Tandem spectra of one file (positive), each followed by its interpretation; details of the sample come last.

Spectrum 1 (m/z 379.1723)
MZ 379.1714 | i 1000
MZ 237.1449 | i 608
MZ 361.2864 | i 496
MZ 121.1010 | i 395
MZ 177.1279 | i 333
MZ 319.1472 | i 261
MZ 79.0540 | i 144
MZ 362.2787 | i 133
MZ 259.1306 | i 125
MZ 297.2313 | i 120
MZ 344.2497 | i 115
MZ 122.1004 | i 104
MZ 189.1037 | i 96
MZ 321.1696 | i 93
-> Tentative composition C18H28NaO7+. Observed at 276 s.

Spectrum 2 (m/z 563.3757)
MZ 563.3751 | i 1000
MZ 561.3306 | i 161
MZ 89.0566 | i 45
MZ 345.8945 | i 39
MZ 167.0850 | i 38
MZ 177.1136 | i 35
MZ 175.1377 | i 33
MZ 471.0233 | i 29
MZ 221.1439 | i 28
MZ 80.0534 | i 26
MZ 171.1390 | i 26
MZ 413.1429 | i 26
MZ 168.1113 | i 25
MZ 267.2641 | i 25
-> The ion is C27H56NaO10+. This ion alone may not settle the call. Observed at 280 s.

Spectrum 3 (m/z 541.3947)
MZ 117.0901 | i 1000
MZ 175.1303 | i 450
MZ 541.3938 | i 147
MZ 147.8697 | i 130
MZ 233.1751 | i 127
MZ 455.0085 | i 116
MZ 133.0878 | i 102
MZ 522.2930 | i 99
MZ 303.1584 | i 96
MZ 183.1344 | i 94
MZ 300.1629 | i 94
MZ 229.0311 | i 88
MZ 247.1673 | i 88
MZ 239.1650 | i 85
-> Likely PPG (9), CC(O)COC(C)COC(C)COC(C)COC(C)COC(C)COC(C)COC(C)COC(C)CO (C27H56O10, [M+H]+). (p = 0.83). Observed at 281 s.
Candidates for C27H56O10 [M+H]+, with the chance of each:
- 83% PPG (9), CC(O)COC(C)COC(C)COC(C)COC(C)COC(C)COC(C)COC(C)COC(C)CO
- 17% something else
Peak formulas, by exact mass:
- 117.0901 C6H13O2+
- 233.1751 C12H25O4+
- 239.1650 C14H23O3+
- 247.1673 C16H23O2+
- 541.3938 C27H57O10+ precursor

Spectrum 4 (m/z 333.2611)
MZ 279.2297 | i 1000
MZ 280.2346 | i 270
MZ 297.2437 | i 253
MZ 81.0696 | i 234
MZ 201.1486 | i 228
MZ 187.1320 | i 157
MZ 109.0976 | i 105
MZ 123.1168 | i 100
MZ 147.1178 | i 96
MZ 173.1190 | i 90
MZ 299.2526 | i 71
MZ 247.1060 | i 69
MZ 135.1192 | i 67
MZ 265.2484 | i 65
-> Tentative composition C18H37O5+. This scan alone may not settle the call. (p = 0.86). Observed at 285 s.
Candidates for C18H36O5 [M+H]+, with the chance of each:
- 11% Isophloionolic acid, O=C(O)CCCCCCCC(O)C(O)CCCCCCCCO
- 3% 9,10,13-trihydroxystearic acid, CCCCCC(O)CCC(O)C(O)CCCCCCCC(=O)O
- 3% 9,10,12-trihydroxyoctadecanoic acid, CCCCCCC(O)CC(O)C(O)CCCCCCCC(=O)O
- 83% something else
Peak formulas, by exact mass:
- 81.0696 C6H9+
- 123.1168 C9H15+
- 187.1320 C10H19O3+
- 201.1486 C11H21O3+
- 279.2297 C18H31O2+ loss of 3 H2O
- 297.2437 C18H33O3+ loss of 2 H2O

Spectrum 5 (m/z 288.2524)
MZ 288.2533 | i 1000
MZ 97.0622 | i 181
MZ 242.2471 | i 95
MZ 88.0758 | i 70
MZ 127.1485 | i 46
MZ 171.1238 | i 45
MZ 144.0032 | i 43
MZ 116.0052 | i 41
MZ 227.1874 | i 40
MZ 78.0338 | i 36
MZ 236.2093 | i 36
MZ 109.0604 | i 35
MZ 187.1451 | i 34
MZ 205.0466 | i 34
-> Tentative composition C16H34NO3+. Observed at 285 s.

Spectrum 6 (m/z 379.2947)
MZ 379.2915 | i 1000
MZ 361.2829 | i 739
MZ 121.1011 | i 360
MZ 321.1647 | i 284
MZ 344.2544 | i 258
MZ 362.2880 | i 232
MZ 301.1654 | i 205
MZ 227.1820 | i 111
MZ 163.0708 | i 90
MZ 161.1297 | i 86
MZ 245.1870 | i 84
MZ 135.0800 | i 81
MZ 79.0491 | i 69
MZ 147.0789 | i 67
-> Losses from the precursor: H2O to 361.2829. Small ions: 121.1011 C9H13+. Observed at 278 s.

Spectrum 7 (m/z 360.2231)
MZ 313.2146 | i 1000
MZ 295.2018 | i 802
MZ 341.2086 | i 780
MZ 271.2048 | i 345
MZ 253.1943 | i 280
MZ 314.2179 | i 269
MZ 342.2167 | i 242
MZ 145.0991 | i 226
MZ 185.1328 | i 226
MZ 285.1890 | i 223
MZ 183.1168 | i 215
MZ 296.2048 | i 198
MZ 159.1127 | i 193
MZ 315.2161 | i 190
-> No annotation. Observed at 277 s.

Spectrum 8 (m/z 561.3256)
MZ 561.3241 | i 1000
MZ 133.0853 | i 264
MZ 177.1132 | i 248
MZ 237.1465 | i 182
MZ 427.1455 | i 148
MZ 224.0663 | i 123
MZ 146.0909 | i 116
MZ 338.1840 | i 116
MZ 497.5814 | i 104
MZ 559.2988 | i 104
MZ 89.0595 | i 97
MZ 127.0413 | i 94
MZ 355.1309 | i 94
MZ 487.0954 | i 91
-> Small ions: 89.0595 C4H9O2+. Possible markers: 89.0595 (polyethylene glycol unit). Observed at 279 s.

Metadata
Organism or sample type: Homo sapiens
Mass spectrometer: maXis impact HD
Extract: 90% ethanol-water
Method: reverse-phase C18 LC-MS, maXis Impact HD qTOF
Material: stool (fecal swab)
Dataset: American Gut Phase 1 - Metabolomics
Accession: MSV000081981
